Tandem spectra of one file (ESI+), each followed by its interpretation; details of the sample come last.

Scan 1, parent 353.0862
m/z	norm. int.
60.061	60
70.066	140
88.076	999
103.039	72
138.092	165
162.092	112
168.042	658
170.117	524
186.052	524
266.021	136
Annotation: Likely metal adduct ion. Confidence 0.54. It comes off at 3.3 min.

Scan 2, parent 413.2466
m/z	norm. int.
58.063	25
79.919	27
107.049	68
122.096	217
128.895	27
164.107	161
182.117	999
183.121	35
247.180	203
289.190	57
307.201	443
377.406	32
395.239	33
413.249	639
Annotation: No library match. Candidate ion formulas, none certain: C21H37N2O4S+, score 0.87. The first would be C21H36N2O4S as [M+H]+. Under C21H37N2O4S+: peaks explained: 307.201 C17H27N2O3+, 289.190 C17H25N2O2+, 247.180 C15H23N2O+, 182.117 C10H16NO2+, 164.107 C10H14NO+, 122.096 C8H12N+, 107.049 C7H7O+. It comes off at 3.4 min.

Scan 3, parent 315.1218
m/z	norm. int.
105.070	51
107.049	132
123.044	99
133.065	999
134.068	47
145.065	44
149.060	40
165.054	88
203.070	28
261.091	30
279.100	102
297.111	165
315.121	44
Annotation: [M+H]+ of C18H18O5; a weak lead is 6-Hydroxyenterolactone, O=C1OCC(Cc2cccc(O)c2)C1Cc1cc(O)ccc1O or something close to it. Likely class: Furanoid lignans. Confidence 0.52. It comes off at 3.6 min.
Ranked candidates for C18H18O5 [M+H]+: 5-Hydroxyenterolactone, O=C1OCC(Cc2cccc(O)c2)C1Cc1cc(O)cc(O)c1: 26% | 4'-Hydroxyenterolactone, O=C1OCC(Cc2ccc(O)c(O)c2)C1Cc1cccc(O)c1: 10% | 4-Hydroxyenterolactone, O=C1OCC(Cc2cccc(O)c2)C1Cc1ccc(O)c(O)c1: 8% | 6'-Hydroxyenterolactone, O=C1OCC(Cc2cc(O)ccc2O)C1Cc1cccc(O)c1: 4% | 6-Hydroxyenterolactone, O=C1OCC(Cc2cccc(O)c2)C1Cc1cc(O)ccc1O: 4% | none of these: 48%
Peaks: 105.070 C8H9+ | 107.049 C7H7O+ | 123.044 C7H7O2+ loss of C11H12O3 | 133.065 C9H9O+ loss of C9H10O4 | 145.065 C10H9O+ loss of C8H10O4 | 165.054 C9H9O3+ loss of C9H10O2 | 279.100 C18H15O3+ loss of 2 H2O | 297.111 C18H17O4+ loss of H2O | 315.121 C18H19O5+ precursor

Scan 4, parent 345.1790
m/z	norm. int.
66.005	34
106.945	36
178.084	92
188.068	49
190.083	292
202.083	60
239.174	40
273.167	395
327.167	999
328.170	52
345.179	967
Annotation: Best ion formula, uncertain: C17H26N2NaO4+. This scan alone may not settle the call. Confidence 0.69. It comes off at 3.4 min.
Peaks: 178.084 C8H13NNaO2+ loss of C9H13NO2 | 188.068 C9H11NNaO2+ loss of C8H15NO2 | 190.083 C9H13NNaO2+ loss of C8H13NO2 | 202.083 C10H13NNaO2+ loss of C7H13NO2 | 239.174 C13H23N2O2+ loss of C4H3NaO2 | 327.167 C17H24N2NaO3+ loss of H2O | 345.179 C17H26N2NaO4+ precursor

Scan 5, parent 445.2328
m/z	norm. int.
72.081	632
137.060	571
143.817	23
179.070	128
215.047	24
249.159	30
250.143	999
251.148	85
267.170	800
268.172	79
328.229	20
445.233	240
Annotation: [M+H]+ of C24H32N2O6; best candidate, uncertain: JBIR-94, COc1cc(CCC(=O)NCCCCNC(=O)CCc2ccc(O)c(OC)c2)ccc1O. Likely class: Phenols. Confidence 0.70. It comes off at 3.4 min.
Ranked candidates for C24H32N2O6 [M+H]+: JBIR-94, COc1cc(CCC(=O)NCCCCNC(=O)CCc2ccc(O)c(OC)c2)ccc1O: 70% | none of these: 30%
Peaks: 72.081 C4H10N+ | 137.060 C8H9O2+ | 179.070 C10H11O3+ | 250.143 C14H20NO3+ loss of C10H13NO3 | 267.170 C14H23N2O3+ loss of C10H10O3 | 445.233 C24H33N2O6+ precursor

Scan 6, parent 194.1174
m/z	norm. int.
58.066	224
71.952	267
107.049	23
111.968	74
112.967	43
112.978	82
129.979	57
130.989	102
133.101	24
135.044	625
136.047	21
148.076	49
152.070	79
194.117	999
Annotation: Likely formula C11H16NO2 ([M]+, ion C11H16NO2+). Confidence 0.81. It comes off at 3.5 min.
Ranked candidates for C11H16NO2 [M]+: (4-carboxyphenyl)methyl-trimethylazanium, C[N+](C)(C)Cc1ccc(C(=O)O)cc1: 48% | (3-carboxyphenyl)methyl-trimethylazanium, C[N+](C)(C)Cc1cccc(C(=O)O)c1: 3% | none of these: 49%
Peaks: 58.066 C3H8N+ loss of C8H8O2 | 135.044 C8H7O2+ loss of C3H9N | 148.076 C9H10NO+ loss of C2H6O | 152.070 C8H10NO2+ loss of C3H6 | 194.117 C11H16NO2+ precursor

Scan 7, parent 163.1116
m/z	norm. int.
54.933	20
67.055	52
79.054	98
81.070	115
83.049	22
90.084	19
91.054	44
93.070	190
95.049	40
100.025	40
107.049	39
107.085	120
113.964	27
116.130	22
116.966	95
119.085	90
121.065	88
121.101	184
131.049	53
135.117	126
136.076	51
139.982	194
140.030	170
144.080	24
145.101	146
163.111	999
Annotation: Composition C11H15O+; not identified further. May be an in-source fragment. Confidence 1.00. It comes off at 3.5 min.
Peaks: 67.055 C5H7+ loss of C6H8O | 79.054 C6H7+ loss of C5H8O | 81.070 C6H9+ loss of C5H6O | 83.049 C5H7O+ loss of C6H8 | 91.054 C7H7+ loss of C4H8O | 93.070 C7H9+ loss of C4H6O | 95.049 C6H7O+ loss of C5H8 | 107.049 C7H7O+ loss of C4H8 | 107.085 C8H11+ loss of C3H4O | 119.085 C9H11+ loss of C2H4O | 121.065 C8H9O+ loss of C3H6 | 121.101 C9H13+ loss of C2H2O | 135.117 C10H15+ loss of CO | 145.101 C11H13+ loss of H2O | 163.111 C11H15O+ precursor

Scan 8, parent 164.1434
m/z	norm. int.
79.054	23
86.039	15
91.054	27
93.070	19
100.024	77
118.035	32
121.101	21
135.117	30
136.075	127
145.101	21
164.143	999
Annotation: Composition C11H18N+; not identified further. This scan alone may not settle the call. It comes off at 3.5 min.

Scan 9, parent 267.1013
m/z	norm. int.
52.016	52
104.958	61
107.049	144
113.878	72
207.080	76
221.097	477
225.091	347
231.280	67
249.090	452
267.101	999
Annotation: Composition C17H15O3+; not identified further. Confidence 1.00. It comes off at 3.4 min.
Peaks: 107.049 C7H7O+ loss of C10H8O2 | 207.080 C15H11O+ loss of C2H4O2 | 225.091 C15H13O2+ loss of C2H2O | 249.090 C17H13O2+ loss of H2O | 267.101 C17H15O3+ precursor

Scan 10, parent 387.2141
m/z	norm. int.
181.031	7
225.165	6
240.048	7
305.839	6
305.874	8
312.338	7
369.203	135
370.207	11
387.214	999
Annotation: Best ion formula, uncertain: C21H32NaO5+. Confidence 0.90. It comes off at 3.5 min.
Ranked candidates for C21H32O5 [M+Na]+: CCC=CCC(O)C=CC1C(O)CC2OC(=CCCCCC(=O)O)CC21: 9% | BCA 2, CC(=CCCC(C)C1=CCC(C)(O)C1CC1=C(O)C(O)CCC1=O)CO: 4% | none of these: 87%
Peaks: 369.203 C21H30NaO4+ loss of H2O | 387.214 C21H32NaO5+ precursor

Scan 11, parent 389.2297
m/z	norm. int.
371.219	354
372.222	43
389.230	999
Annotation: [M+Na]+ of C21H34O5; best candidate, uncertain: Arbaprostil, CCCCCC(C)(O)C=CC1C(O)CC(=O)C1CC=CCCCC(=O)O. Likely class: Fatty Acyls. Confidence 0.65. It comes off at 3.4 min.
Ranked candidates for C21H34O5 [M+Na]+: Arbaprostil, CCCCCC(C)(O)C=CC1C(O)CC(=O)C1CC=CCCCC(=O)O: 65% | Prostaglandin E2 methyl ester, CCCCCC(O)C=CC1C(O)CC(=O)C1CC=CCCCC(=O)OC: 4% | CCCCCC(O)C=CC1C(CCCCCCC(=O)O)=C(C=O)CC1O: 3% | none of these: 28%
Peaks: 371.219 C21H32NaO4+ loss of H2O | 389.230 C21H34NaO5+ precursor

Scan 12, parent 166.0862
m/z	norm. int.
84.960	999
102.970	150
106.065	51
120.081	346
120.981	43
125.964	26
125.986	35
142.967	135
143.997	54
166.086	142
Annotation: Composition C9H12NO2+; not identified further. Some main peaks are unassigned, so the spectrum may be mixed. It comes off at 3.6 min.

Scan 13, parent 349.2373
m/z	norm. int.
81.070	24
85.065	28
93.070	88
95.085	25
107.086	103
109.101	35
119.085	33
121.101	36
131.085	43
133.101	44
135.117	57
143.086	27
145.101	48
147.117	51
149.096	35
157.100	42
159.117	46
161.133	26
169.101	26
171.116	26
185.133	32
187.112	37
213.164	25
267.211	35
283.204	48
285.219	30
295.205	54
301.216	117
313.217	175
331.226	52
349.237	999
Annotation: [M+H]+ of C21H32O4; best candidate, uncertain: Alfadolone, CC12CC(=O)C3C(CCC4CC(O)CCC43C)C1CCC2C(=O)CO. Confidence 0.60. It comes off at 3.5 min.
Ranked candidates for C21H32O4 [M+H]+: Alfadolone, CC12CC(=O)C3C(CCC4CC(O)CCC43C)C1CCC2C(=O)CO: 60% | CC(=O)C1(O)CCC2C3CCC4CC(O)CCC4(C)C3C(=O)CC21C: 7% | CC12CCCCC1CCC1C2C2CC3(C(O)O2)C(C(=O)CO)CCC13: 5% | CC12CCC(O)CC1CCC1C2C(=O)CC2(C)C1CCC(=O)C2(C)O: 4% | none of these: 24%
Peaks: 81.070 C6H9+ | 85.065 C5H9O+ | 93.070 C7H9+ | 95.085 C7H11+ | 107.086 C8H11+ | 109.101 C8H13+ | 119.085 C9H11+ | 121.101 C9H13+ | 131.085 C10H11+ | 133.101 C10H13+ | 135.117 C10H15+ | 143.086 C11H11+ | 145.101 C11H13+ | 147.117 C11H15+ | 149.096 C10H13O+ | 157.100 C12H13+ loss of C9H20O4 | 159.117 C12H15+ loss of C9H18O4 | 161.133 C12H17+ loss of C9H16O4 | 169.101 C13H13+ loss of C8H20O4 | 171.116 C13H15+ loss of C8H18O4 | 185.133 C14H17+ loss of C7H16O4 | 187.112 C13H15O+ loss of C8H18O3 | 213.164 C16H21+ loss of C5H12O4 | 267.211 C20H27+ loss of CH6O4 | 295.205 C21H27O+ loss of 3 H2O | 301.216 C20H29O2+ loss of CH4O2 | 313.217 C21H29O2+ loss of 2 H2O | 331.226 C21H31O3+ loss of H2O | 349.237 C21H33O4+ precursor

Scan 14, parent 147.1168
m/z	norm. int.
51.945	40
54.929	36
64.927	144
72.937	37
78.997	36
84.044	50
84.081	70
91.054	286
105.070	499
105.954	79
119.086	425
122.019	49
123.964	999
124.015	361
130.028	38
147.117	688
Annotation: Best ion formula, uncertain: C11H15+. It comes off at 3.4 min.

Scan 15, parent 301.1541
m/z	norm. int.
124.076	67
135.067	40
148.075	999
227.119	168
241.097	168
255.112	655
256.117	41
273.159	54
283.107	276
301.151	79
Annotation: Composition C17H21N2O3+; not identified further. This scan alone may not settle the call. Confidence 0.93. It comes off at 3.6 min.
Peaks: 124.076 C7H10NO+ loss of C10H11NO2 | 148.075 C9H10NO+ loss of C8H11NO2 | 241.097 C14H13N2O2+ loss of C3H8O | 255.112 C15H15N2O2+ loss of C2H6O | 273.159 C16H21N2O2+ loss of CO | 301.151 C17H21N2O3+ precursor

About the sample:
Organism or sample type: Rattus norvegicus
Acquired on: Q Exactive
Setting: site NY
Extract: 50% MeOH
Method: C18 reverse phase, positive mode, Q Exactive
Material: cecum
Title: CMI - SEED - Cecum Metabolomics
Keywords: rat, cecum, SEED, CMI
Repository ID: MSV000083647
